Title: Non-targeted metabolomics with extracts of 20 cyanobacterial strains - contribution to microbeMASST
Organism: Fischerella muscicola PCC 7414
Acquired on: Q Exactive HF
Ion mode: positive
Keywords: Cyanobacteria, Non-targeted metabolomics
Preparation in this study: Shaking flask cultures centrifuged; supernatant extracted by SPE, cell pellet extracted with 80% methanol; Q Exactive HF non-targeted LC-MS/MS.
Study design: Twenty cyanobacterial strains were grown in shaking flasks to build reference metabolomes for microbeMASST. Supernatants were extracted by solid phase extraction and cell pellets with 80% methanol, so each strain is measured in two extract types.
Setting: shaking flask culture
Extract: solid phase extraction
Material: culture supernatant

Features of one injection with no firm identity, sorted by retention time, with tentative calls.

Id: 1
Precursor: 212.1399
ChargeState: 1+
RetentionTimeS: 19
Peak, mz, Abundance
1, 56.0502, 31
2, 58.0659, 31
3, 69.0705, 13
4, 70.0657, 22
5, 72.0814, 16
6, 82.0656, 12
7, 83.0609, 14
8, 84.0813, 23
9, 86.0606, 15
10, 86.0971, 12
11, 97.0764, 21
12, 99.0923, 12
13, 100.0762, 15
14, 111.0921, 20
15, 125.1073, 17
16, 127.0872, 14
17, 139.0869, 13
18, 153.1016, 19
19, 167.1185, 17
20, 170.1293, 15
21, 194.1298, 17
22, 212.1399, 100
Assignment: Neutral losses: H2O to 194.1298, C2H2O to 170.1293, CH3NO to 167.1185. Small ions: 170.1293 C8H16N3O+, 167.1185 C9H15N2O+, 139.0869 C7H11N2O+, 127.0872 C6H11N2O+, 125.1073 C7H13N2+, 111.0921 C6H11N2+, 100.0762 C5H10NO+, 99.0923 C5H11N2+, 97.0764 C5H9N2+, 86.0971 C5H12N+, 86.0606 C4H8NO+, 84.0813 C5H10N+, 83.0609 C4H7N2+, 82.0656 C5H8N+, 72.0814 C4H10N+, 70.0657 C4H8N+, 69.0705 C5H9+. Possible markers: 86.0971 (leucine or isoleucine immonium), 84.0813 (lysine or pipecolate immonium), 70.0657 (proline immonium). Formula: undetermined. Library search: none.

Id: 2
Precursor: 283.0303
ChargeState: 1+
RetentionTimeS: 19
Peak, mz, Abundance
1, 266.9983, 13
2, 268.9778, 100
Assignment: Likely inorganic or metal-containing ion.

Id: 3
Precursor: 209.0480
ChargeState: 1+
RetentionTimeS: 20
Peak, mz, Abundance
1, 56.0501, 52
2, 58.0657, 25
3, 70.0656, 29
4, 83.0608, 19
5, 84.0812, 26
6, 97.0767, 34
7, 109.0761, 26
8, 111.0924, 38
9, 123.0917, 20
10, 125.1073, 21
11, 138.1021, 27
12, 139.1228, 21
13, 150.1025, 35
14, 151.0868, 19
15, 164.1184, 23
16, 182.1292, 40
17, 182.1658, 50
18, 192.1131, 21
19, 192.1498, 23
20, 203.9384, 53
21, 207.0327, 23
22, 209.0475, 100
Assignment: Likely inorganic or metal-containing ion. A better scan would help confirm this.

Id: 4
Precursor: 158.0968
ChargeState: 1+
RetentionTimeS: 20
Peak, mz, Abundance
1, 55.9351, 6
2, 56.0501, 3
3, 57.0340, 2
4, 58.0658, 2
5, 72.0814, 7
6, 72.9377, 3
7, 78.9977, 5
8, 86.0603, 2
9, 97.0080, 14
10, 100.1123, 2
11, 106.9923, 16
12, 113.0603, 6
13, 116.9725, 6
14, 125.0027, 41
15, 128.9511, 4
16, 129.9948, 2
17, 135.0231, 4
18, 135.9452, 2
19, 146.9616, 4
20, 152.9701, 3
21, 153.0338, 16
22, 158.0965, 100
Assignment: Formula: undetermined. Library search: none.

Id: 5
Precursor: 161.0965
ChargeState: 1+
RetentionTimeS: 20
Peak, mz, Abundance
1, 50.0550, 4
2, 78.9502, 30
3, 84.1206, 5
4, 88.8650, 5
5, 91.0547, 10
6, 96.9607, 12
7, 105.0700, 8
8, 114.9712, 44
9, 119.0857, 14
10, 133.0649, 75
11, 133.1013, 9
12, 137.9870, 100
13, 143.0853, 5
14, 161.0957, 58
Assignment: Tentative composition C11H13O+. A better scan would help confirm this. Some main peaks are unassigned, so the spectrum may be mixed.

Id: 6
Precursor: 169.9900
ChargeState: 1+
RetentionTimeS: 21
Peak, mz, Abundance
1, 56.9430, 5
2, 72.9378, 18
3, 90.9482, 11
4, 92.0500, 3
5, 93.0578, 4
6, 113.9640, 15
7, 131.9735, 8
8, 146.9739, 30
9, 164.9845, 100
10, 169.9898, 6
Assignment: Likely inorganic or metal-containing ion.

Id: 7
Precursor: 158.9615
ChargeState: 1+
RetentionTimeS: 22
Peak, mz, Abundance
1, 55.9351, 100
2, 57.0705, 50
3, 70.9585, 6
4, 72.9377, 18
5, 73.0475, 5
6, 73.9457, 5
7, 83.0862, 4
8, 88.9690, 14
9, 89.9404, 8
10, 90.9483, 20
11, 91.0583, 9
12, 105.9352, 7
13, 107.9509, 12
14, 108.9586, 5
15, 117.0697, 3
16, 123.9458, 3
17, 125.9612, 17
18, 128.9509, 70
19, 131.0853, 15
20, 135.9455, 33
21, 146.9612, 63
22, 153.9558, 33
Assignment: Likely inorganic or metal-containing ion.

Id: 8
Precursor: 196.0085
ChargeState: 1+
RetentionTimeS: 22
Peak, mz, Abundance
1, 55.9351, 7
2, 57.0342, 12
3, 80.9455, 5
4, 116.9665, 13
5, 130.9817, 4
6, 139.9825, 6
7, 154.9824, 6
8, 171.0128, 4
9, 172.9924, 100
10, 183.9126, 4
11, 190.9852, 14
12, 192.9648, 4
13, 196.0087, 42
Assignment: Likely inorganic or metal-containing ion.

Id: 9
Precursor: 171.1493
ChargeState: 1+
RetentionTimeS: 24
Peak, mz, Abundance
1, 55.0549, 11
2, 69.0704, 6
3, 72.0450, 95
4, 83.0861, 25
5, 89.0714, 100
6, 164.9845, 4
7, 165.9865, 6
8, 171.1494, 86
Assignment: Likely formula C9H18N2O ([M+H]+, ion C9H19N2O+).
Annotated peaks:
- 55.0549 = C4H7+
- 69.0704 = C5H9+
- 72.0450 = C3H6NO+ loss of C6H13N
- 83.0861 = C6H11+ loss of C3H8N2O
- 89.0714 = C3H9N2O+ loss of C6H10
- 171.1494 = C9H19N2O+ precursor
Possible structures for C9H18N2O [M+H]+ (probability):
- 3-Cyclohexyl-1,1-dimethylurea, CN(C)C(=O)NC1CCCCC1, p=0.28
- other, p=0.72

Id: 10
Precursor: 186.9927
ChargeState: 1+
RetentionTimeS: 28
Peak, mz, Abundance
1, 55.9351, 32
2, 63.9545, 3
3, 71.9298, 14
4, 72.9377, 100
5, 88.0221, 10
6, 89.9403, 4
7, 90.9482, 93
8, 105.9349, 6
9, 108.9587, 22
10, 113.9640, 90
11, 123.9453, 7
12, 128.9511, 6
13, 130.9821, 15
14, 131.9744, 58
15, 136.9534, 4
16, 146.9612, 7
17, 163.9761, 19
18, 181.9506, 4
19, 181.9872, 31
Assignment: Likely inorganic or metal-containing ion.

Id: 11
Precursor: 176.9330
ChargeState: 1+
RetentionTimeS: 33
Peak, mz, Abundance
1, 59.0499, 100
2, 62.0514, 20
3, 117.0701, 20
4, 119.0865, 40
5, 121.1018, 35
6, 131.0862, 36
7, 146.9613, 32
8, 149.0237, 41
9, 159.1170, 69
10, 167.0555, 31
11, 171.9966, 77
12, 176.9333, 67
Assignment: Formula: undetermined. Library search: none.

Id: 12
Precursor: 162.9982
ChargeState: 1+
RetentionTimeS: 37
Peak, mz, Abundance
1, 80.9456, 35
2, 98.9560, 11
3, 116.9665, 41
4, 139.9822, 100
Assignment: Likely inorganic or metal-containing ion.

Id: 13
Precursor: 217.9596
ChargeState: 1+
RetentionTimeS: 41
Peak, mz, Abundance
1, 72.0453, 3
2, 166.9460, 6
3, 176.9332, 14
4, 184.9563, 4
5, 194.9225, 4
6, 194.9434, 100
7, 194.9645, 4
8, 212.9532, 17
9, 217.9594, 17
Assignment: Likely inorganic or metal-containing ion.

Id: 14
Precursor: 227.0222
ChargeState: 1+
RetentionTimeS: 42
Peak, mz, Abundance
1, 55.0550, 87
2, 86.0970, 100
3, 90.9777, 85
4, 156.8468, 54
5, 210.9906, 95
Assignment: Likely inorganic or metal-containing ion. A better scan would help confirm this.

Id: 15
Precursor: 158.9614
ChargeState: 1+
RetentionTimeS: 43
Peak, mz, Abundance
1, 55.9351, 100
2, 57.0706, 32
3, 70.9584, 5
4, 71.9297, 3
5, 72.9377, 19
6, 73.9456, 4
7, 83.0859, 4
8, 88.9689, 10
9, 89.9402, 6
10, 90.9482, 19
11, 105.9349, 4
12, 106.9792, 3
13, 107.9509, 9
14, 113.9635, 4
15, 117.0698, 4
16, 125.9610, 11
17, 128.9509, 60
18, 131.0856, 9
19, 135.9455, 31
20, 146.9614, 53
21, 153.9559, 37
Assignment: Likely inorganic or metal-containing ion.

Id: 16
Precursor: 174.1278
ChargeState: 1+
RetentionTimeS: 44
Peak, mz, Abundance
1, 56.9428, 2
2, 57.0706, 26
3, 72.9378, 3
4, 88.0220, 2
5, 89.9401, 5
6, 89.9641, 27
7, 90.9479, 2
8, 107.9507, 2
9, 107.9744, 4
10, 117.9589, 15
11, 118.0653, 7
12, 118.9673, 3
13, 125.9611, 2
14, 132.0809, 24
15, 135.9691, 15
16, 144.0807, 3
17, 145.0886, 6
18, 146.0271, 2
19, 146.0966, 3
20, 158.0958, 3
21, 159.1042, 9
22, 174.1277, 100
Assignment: Ion formula C12H16N+; adduct and structure open.
Annotated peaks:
- 57.0706 = C4H9+
- 118.0653 = C8H8N+ loss of C4H8
- 132.0809 = C9H10N+ loss of C3H6
- 144.0807 = C10H10N+ loss of C2H6
- 145.0886 = C10H11N+•
- 146.0966 = C10H12N+ loss of C2H4
- 159.1042 = C11H13N+•
- 174.1277 = C12H16N+ precursor

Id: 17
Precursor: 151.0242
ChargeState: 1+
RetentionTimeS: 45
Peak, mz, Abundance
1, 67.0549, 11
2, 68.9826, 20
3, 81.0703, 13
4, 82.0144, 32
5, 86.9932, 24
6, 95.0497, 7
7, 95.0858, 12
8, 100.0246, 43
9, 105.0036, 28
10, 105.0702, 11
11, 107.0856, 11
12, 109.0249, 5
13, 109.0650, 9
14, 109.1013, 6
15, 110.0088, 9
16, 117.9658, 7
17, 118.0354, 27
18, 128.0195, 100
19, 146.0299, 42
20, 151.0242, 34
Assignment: Formula: undetermined. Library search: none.

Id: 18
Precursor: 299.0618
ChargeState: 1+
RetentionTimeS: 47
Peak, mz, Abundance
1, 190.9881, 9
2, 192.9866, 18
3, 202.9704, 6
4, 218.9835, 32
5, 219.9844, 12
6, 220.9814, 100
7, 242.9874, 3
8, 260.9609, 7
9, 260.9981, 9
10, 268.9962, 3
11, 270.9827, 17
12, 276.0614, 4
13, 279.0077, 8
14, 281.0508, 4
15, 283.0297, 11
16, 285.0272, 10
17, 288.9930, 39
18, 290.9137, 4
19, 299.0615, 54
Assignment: Likely inorganic or metal-containing ion.

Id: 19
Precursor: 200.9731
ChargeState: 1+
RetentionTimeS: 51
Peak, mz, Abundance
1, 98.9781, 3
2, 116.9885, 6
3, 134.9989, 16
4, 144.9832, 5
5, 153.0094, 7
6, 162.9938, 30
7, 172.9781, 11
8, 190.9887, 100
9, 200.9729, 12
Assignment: Probably not a sample metabolite as such: calcium adduct ion, CaC8H3NO3+.

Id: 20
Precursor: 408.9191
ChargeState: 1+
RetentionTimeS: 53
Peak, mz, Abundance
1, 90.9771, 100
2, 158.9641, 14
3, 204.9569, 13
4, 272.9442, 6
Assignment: Likely inorganic or metal-containing ion.

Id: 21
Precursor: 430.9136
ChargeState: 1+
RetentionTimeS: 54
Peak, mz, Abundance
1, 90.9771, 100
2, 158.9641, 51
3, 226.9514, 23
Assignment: Probably not a sample metabolite as such: salt cluster ion, C6H6O12Na7+.

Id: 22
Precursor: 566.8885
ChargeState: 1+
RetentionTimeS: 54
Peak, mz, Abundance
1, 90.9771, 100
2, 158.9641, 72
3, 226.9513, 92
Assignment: Likely inorganic or metal-containing ion.
